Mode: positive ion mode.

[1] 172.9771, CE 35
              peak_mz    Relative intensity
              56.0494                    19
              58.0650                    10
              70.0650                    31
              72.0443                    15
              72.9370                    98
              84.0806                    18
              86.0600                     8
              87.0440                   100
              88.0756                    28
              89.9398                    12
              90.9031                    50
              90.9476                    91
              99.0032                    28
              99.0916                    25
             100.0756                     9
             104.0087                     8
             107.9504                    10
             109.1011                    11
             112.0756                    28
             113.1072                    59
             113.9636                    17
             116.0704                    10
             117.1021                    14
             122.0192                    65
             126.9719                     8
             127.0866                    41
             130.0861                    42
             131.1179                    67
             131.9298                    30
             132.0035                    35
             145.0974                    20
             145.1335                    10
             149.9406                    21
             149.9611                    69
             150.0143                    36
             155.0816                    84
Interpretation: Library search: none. No formula scored well. The spectrum may be mixed. Retention 13.1 min.

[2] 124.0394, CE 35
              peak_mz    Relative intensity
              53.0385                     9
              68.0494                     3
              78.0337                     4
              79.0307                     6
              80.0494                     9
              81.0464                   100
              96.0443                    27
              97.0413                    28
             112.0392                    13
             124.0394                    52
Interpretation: C6H6NO2+; most likely C6H5NO2 as [M+H]+. No structure assigned. The spectrum may be mixed. Retention 13.5 min.

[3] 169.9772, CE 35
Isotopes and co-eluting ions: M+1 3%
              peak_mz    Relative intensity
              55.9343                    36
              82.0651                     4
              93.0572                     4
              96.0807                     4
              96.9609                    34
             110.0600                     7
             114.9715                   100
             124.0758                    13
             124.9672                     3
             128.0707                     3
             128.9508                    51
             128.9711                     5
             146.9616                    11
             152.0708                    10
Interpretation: Likely inorganic or metal-containing ion. Retention 12.8 min.

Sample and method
Organism or sample type: Homo sapiens
Acquired on: Thermo Orbitrap Fusion Lumos Tribrid
Material: pre-infusion CD19 CAR-T cells
Clinical group: leukemia
Method: reversed-phase positive mode
Run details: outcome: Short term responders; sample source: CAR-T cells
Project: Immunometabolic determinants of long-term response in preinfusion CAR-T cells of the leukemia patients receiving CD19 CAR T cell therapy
